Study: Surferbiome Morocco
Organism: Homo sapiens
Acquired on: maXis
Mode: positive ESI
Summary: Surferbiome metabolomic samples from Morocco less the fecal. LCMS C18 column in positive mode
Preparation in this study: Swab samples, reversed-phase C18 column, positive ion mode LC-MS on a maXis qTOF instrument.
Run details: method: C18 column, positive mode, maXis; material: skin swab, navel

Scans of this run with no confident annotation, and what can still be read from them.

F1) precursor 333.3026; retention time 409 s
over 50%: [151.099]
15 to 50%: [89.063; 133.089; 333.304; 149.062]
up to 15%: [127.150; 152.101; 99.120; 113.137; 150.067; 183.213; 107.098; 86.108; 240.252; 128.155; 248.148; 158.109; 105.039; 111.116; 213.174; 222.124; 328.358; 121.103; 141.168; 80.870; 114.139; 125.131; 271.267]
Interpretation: Best ion formula, uncertain: C19H41O4+. A better scan would help confirm this.

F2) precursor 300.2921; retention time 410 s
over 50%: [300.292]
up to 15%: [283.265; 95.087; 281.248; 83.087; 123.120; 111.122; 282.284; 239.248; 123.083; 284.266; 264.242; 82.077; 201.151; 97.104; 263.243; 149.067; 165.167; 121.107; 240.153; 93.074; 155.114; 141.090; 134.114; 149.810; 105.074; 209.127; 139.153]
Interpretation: Losses from the precursor: NH3 to 283.265, H2O to 282.284. Composition C18H38NO2+; not identified further.

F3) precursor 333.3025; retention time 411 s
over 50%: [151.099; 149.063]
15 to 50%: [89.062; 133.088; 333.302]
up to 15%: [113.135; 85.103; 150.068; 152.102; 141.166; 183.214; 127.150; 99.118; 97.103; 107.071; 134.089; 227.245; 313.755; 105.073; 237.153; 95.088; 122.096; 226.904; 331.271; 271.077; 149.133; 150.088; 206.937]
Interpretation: Tentatively 2-[2-(2-tridecoxyethoxy)ethoxy]ethanol, CCCCCCCCCCCCCOCCOCCOCCO or a related isomer (C19H40O4, [M+H]+). Likely class: Organooxygen compounds. Confidence 0.51.
Possible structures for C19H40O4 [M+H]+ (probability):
0.41 2-[2-(2-tridecoxyethoxy)ethoxy]ethanol, CCCCCCCCCCCCCOCCOCCOCCO
0.59 none of these

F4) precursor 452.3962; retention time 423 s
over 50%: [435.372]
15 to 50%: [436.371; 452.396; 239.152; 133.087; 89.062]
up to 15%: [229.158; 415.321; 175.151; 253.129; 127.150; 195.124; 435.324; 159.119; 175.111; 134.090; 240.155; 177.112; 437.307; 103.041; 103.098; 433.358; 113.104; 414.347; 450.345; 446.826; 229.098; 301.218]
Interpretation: Losses from the precursor: NH3 to 435.372. Fragment formulas: 436.371 C23H50NO6+, 435.372 C24H51O6+, 239.152 C10H23O6+, 175.151 C13H19+. Best ion formula, uncertain: C24H54NO6+. Confidence 0.57.

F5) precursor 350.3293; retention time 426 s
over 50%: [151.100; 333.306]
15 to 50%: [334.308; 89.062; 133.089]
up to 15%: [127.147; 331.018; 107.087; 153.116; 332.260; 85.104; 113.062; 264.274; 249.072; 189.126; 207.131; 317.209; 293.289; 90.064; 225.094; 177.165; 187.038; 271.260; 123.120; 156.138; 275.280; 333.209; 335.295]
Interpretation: Losses from the precursor: NH3 to 333.306. Assigned ions: 333.306 C19H41O4+, 177.165 C13H21+, 156.138 C9H18NO+, 107.087 C8H11+. Best ion formula, uncertain: C19H44NO4+.

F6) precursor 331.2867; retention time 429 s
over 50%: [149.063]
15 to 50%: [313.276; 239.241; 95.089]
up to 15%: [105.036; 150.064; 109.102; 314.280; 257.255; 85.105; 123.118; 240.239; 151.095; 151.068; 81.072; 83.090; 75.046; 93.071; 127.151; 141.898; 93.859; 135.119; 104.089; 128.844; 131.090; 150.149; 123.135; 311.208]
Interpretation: Losses from the precursor: H2O to 313.276. Best ion formula, uncertain: C19H39O4+. A better scan would help confirm this. Some main peaks are unassigned, so the spectrum may be mixed.

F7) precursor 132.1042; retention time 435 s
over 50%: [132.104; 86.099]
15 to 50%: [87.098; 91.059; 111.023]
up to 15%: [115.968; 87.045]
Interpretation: Losses from the precursor: CH2O2 to 86.099. Composition C6H14NO2+; not identified further. A better scan would help confirm this.

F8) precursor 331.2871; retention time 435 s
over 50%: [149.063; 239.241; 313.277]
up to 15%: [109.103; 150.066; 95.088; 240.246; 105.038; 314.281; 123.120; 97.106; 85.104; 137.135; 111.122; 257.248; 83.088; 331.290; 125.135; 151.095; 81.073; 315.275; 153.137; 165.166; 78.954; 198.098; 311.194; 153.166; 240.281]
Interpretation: Losses from the precursor: H2O to 313.277. Best ion formula, uncertain: C19H39O4+. A better scan would help confirm this.

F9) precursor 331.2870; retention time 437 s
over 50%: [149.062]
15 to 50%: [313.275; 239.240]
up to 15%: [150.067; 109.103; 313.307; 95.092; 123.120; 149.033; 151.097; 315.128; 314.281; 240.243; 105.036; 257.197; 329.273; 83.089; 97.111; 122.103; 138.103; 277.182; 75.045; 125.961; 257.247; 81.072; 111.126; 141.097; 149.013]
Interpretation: Losses from the precursor: H2O to 313.275. Fragment formulas: 313.275 C19H37O3+, 239.240 C16H31O+, 151.097 C6H15O4+, 109.103 C8H13+. Composition C19H39O4+; not identified further. Some main peaks are unassigned, so the spectrum may be mixed.

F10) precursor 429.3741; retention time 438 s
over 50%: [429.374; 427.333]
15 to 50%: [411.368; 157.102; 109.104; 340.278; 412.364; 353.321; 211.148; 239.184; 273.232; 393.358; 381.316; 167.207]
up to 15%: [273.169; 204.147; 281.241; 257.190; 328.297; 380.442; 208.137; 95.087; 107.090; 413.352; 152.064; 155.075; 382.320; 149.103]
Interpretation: Peaks explained: 411.368 C29H47O+, 393.358 C29H45+, 381.316 C27H41O+, 353.321 C26H41+, 211.148 C16H19+, 157.102 C12H13+. Best ion formula, uncertain: C29H49O2+.

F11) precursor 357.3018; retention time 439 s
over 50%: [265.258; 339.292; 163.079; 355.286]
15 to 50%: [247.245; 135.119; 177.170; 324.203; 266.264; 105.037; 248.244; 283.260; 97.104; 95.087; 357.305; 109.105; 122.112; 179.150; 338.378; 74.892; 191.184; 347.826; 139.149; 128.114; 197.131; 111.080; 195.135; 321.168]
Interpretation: Losses from the precursor: H2O to 339.292. Fragments: 339.292 C21H39O3+, 265.258 C18H33O+, 247.245 C18H31+. Composition C21H41O4+; not identified further. Some main peaks are unassigned, so the spectrum may be mixed.

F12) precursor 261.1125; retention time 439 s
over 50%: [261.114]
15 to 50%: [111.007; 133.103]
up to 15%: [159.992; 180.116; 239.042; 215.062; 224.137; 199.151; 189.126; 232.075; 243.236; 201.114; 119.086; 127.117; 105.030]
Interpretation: Composition C13H18NaO4+; not identified further. This ion alone may not settle the call.

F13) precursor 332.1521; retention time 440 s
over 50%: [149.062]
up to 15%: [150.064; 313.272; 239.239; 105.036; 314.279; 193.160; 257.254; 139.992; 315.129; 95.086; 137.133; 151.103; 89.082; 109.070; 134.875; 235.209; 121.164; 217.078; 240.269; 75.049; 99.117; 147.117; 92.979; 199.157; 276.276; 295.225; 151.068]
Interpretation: Peaks explained: 315.129 C18H19O5+, 149.062 C9H9O2+. Tentatively Diethylene glycol dibenzoate, O=C(OCCOCCOC(=O)c1ccccc1)c1ccccc1 (C18H18O5, [M+NH4]+). Likely class: Benzene and substituted derivatives. Confidence 0.66.
Possible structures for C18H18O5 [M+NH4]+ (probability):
0.66 Diethylene glycol dibenzoate, O=C(OCCOCCOC(=O)c1ccccc1)c1ccccc1
0.34 none of these

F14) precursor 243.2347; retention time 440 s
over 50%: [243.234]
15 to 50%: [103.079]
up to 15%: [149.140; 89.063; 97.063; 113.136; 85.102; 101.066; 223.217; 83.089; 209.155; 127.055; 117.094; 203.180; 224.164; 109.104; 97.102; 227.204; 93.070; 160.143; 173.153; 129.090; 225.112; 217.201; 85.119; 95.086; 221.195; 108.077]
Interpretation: Best ion formula, uncertain: C15H31O2+.

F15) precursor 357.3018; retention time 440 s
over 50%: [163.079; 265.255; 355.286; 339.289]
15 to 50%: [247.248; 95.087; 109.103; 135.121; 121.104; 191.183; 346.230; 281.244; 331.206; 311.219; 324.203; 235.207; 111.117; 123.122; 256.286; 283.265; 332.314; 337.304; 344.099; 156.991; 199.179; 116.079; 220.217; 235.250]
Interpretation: Losses from the precursor: H2O to 339.289. Best ion formula, uncertain: C21H41O4+. Some main peaks are unassigned, so the spectrum may be mixed.

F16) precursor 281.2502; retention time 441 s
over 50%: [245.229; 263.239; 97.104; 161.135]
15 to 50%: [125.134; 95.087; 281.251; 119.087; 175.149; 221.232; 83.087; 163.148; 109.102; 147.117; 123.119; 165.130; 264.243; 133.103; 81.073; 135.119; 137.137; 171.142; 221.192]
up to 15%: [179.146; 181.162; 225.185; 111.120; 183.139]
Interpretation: Losses from the precursor: H2O to 263.239, 2 H2O to 245.229. C18H33O2+; most likely C18H32O2 as [M+H]+. No structure assigned. Likely class: Fatty Acyls. Confidence 0.81.

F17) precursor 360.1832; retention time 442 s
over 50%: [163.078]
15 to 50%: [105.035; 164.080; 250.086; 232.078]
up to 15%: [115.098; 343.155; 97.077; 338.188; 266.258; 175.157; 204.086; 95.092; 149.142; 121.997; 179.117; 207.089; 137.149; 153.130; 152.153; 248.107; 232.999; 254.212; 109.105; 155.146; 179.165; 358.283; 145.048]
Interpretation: Best ion formula, uncertain: C20H26NO5+. Confidence 0.57.

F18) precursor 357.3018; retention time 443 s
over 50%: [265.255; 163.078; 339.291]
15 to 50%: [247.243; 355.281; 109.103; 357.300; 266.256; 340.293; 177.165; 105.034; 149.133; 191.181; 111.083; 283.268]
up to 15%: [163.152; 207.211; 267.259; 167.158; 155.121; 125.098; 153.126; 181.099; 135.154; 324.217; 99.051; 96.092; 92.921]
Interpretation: Losses from the precursor: H2O to 339.291. Peaks explained: 339.291 C21H39O3+, 265.255 C18H33O+, 247.243 C18H31+, 177.165 C13H21+, 109.103 C8H13+, 105.034 C7H5O+. C21H41O4+; most likely C21H40O4 as [M+H]+. No structure assigned. Confidence 0.75.

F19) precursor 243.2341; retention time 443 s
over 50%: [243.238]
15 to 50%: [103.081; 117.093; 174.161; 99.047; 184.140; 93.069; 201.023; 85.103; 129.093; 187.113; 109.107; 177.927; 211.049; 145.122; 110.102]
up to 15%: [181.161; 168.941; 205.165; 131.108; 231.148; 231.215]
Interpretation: Small ions: 85.103 C6H13+.
